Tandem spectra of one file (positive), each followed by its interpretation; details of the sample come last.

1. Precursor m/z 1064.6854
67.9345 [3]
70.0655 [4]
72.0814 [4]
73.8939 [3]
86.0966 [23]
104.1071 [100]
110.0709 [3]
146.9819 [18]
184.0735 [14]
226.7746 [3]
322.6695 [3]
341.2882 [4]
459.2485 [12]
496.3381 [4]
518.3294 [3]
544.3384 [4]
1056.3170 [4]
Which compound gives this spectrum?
Fragments with one fitting formula: 104.1071 C5H14NO+, 86.0966 C5H12N+. Often a marker: 104.1071 (choline); isomers are possible. RT = 6.3 min

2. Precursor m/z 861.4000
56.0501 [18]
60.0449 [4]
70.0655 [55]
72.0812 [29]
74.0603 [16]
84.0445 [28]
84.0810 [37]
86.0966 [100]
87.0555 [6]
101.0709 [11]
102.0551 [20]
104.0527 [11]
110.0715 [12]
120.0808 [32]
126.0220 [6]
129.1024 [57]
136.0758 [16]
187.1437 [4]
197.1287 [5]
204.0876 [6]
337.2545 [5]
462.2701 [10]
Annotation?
Fragments with one fitting formula: 136.0758 C8H10NO+, 120.0808 C8H10N+, 110.0715 C5H8N3+, 102.0551 C4H8NO2+, 101.0709 C4H9N2O+, 87.0555 C3H7N2O+, 86.0966 C5H12N+, 84.0810 C5H10N+, 84.0445 C4H6NO+, 74.0603 C3H8NO+, 72.0812 C4H10N+, 70.0655 C4H8N+, 56.0501 C3H6N+. Often a marker: 136.0758 (tyrosine immonium), 120.0808 (phenylalanine immonium), 86.0966 (leucine or isoleucine immonium); isomers are possible. RT = 4.2 min

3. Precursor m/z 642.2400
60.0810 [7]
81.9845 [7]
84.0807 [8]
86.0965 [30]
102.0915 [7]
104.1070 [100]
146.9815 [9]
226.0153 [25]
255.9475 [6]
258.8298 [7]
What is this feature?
Fragments with one fitting formula: 104.1070 C5H14NO+, 102.0915 C5H12NO+, 86.0965 C5H12N+, 84.0807 C5H10N+, 60.0810 C3H10N+. Often a marker: 104.1070 (choline), 86.0965 (leucine or isoleucine immonium); isomers are possible. RT = 6.0 min

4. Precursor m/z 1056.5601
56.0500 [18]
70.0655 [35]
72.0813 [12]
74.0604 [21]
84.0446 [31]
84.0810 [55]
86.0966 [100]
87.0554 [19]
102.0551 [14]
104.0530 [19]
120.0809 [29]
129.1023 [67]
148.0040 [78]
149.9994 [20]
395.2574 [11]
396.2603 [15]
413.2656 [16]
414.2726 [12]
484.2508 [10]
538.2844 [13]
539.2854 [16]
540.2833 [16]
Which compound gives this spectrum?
Fragments with one fitting formula: 120.0809 C8H10N+, 102.0551 C4H8NO2+, 87.0554 C3H7N2O+, 86.0966 C5H12N+, 84.0810 C5H10N+, 84.0446 C4H6NO+, 74.0604 C3H8NO+, 72.0813 C4H10N+, 70.0655 C4H8N+, 56.0500 C3H6N+. Often a marker: 120.0809 (phenylalanine immonium), 86.0966 (leucine or isoleucine immonium), 84.0810 (lysine or pipecolate immonium); isomers are possible. RT = 4.1 min

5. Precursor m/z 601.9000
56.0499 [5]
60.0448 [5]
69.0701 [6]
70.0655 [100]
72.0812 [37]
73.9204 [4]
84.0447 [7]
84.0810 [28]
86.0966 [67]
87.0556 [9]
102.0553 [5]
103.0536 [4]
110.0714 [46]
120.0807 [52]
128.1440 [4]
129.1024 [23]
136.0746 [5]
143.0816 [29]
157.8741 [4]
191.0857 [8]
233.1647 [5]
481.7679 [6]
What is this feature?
Fragments with one fitting formula: 143.0816 C6H11N2O2+, 120.0807 C8H10N+, 110.0714 C5H8N3+, 87.0556 C3H7N2O+, 86.0966 C5H12N+, 84.0810 C5H10N+, 84.0447 C4H6NO+, 72.0812 C4H10N+, 70.0655 C4H8N+, 69.0701 C5H9+, 60.0448 C2H6NO+. Often a marker: 120.0807 (phenylalanine immonium), 110.0714 (histidine immonium), 86.0966 (leucine or isoleucine immonium); isomers are possible. RT = 4.8 min

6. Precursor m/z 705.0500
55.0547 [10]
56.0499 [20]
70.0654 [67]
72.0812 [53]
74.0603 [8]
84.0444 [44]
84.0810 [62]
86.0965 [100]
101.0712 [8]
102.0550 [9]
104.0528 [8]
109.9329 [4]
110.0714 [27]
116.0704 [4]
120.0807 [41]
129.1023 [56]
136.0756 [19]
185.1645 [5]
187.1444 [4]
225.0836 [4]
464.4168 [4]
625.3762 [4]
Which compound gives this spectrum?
Fragments with one fitting formula: 136.0756 C8H10NO+, 120.0807 C8H10N+, 110.0714 C5H8N3+, 102.0550 C4H8NO2+, 101.0712 C4H9N2O+, 86.0965 C5H12N+, 84.0810 C5H10N+, 84.0444 C4H6NO+, 74.0603 C3H8NO+, 72.0812 C4H10N+, 70.0654 C4H8N+, 56.0499 C3H6N+, 55.0547 C4H7+. Often a marker: 136.0756 (tyrosine immonium), 120.0807 (phenylalanine immonium), 110.0714 (histidine immonium); isomers are possible. RT = 5.2 min

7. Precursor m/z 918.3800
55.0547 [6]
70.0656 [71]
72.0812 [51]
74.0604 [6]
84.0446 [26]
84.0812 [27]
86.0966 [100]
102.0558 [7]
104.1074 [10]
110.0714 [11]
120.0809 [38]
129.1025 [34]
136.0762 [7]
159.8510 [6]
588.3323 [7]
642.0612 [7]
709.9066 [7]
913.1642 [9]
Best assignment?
Fragments with one fitting formula: 136.0762 C8H10NO+, 120.0809 C8H10N+, 110.0714 C5H8N3+, 104.1074 C5H14NO+, 86.0966 C5H12N+, 84.0812 C5H10N+, 84.0446 C4H6NO+, 74.0604 C3H8NO+, 72.0812 C4H10N+, 70.0656 C4H8N+, 55.0547 C4H7+. Often a marker: 120.0809 (phenylalanine immonium), 86.0966 (leucine or isoleucine immonium), 84.0812 (lysine or pipecolate immonium); isomers are possible. RT = 5.8 min

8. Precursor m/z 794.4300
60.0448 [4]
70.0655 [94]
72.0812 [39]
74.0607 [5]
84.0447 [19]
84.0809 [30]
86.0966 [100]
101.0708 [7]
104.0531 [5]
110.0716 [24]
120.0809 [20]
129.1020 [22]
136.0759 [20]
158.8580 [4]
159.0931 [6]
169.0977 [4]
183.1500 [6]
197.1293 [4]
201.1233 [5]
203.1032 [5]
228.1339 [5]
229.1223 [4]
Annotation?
Fragments with one fitting formula: 136.0759 C8H10NO+, 120.0809 C8H10N+, 110.0716 C5H8N3+, 101.0708 C4H9N2O+, 86.0966 C5H12N+, 84.0809 C5H10N+, 84.0447 C4H6NO+, 72.0812 C4H10N+, 70.0655 C4H8N+. Often a marker: 136.0759 (tyrosine immonium), 120.0809 (phenylalanine immonium), 110.0716 (histidine immonium); isomers are possible. RT = 3.5 min

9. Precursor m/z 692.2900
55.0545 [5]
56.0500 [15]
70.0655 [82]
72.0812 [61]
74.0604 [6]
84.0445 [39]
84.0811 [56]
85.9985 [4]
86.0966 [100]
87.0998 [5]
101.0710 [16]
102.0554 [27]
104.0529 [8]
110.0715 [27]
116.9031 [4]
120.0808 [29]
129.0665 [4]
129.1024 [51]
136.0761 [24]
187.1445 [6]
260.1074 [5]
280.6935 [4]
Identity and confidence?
Fragments with one fitting formula: 136.0761 C8H10NO+, 120.0808 C8H10N+, 110.0715 C5H8N3+, 102.0554 C4H8NO2+, 101.0710 C4H9N2O+, 86.0966 C5H12N+, 84.0811 C5H10N+, 84.0445 C4H6NO+, 74.0604 C3H8NO+, 72.0812 C4H10N+, 70.0655 C4H8N+, 56.0500 C3H6N+, 55.0545 C4H7+. Often a marker: 136.0761 (tyrosine immonium), 120.0808 (phenylalanine immonium), 110.0715 (histidine immonium); isomers are possible. RT = 4.6 min

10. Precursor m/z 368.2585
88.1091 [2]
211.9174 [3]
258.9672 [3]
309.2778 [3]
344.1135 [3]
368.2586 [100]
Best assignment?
Ion formula probably C24H34NO2+. A better scan would help confirm this. RT = 6.5 min

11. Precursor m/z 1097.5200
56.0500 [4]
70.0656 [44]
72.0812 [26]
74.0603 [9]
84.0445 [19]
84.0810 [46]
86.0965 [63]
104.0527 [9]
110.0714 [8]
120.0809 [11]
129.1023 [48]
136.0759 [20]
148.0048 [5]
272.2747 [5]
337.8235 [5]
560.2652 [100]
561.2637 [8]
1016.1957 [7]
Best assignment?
Fragments with one fitting formula: 136.0759 C8H10NO+, 120.0809 C8H10N+, 110.0714 C5H8N3+, 86.0965 C5H12N+, 84.0810 C5H10N+, 84.0445 C4H6NO+, 74.0603 C3H8NO+, 72.0812 C4H10N+, 70.0656 C4H8N+. Often a marker: 136.0759 (tyrosine immonium), 86.0965 (leucine or isoleucine immonium), 84.0810 (lysine or pipecolate immonium); isomers are possible. RT = 4.2 min

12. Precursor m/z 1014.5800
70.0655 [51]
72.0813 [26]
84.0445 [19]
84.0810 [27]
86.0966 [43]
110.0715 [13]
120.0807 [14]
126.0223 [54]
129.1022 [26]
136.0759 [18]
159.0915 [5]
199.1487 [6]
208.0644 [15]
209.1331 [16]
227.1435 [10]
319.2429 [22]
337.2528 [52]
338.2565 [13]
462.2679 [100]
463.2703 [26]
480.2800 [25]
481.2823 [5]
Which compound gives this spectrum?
Fragments with one fitting formula: 159.0915 C10H11N2+, 136.0759 C8H10NO+, 120.0807 C8H10N+, 110.0715 C5H8N3+, 86.0966 C5H12N+, 84.0810 C5H10N+, 84.0445 C4H6NO+, 72.0813 C4H10N+, 70.0655 C4H8N+. Often a marker: 136.0759 (tyrosine immonium), 86.0966 (leucine or isoleucine immonium), 84.0810 (lysine or pipecolate immonium); isomers are possible. RT = 4.3 min

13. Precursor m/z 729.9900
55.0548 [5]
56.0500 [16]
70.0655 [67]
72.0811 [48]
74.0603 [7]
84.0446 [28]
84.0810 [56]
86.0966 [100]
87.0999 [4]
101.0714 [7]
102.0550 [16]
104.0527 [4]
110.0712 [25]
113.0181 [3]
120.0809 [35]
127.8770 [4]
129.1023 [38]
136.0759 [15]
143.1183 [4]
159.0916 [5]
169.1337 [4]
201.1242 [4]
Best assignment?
Fragments with one fitting formula: 159.0916 C10H11N2+, 136.0759 C8H10NO+, 120.0809 C8H10N+, 110.0712 C5H8N3+, 102.0550 C4H8NO2+, 101.0714 C4H9N2O+, 86.0966 C5H12N+, 84.0810 C5H10N+, 84.0446 C4H6NO+, 74.0603 C3H8NO+, 72.0811 C4H10N+, 70.0655 C4H8N+, 56.0500 C3H6N+. Often a marker: 136.0759 (tyrosine immonium), 120.0809 (phenylalanine immonium), 110.0712 (histidine immonium); isomers are possible. RT = 4.6 min

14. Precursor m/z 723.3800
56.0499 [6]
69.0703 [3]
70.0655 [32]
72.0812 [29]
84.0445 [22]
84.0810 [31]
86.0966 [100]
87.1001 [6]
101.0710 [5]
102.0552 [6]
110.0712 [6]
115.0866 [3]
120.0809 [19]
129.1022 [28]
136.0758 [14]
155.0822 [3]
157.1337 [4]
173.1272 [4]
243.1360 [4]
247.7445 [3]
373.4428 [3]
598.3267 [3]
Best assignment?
Fragments with one fitting formula: 136.0758 C8H10NO+, 120.0809 C8H10N+, 110.0712 C5H8N3+, 102.0552 C4H8NO2+, 101.0710 C4H9N2O+, 86.0966 C5H12N+, 84.0810 C5H10N+, 84.0445 C4H6NO+, 72.0812 C4H10N+, 70.0655 C4H8N+, 56.0499 C3H6N+. Often a marker: 120.0809 (phenylalanine immonium), 86.0966 (leucine or isoleucine immonium), 84.0810 (lysine or pipecolate immonium); isomers are possible. RT = 5.1 min

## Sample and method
Organism: Mus musculus
Acquired on: Q Exactive
Study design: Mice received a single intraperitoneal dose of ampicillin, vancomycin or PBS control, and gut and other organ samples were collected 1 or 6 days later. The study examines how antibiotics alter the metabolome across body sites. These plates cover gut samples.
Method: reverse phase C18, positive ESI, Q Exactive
Material: jejunum
Extract: methanol-water (1:1)
Dataset: ABX 3D Mouse Plates 1-16
Keywords: 3DMouse
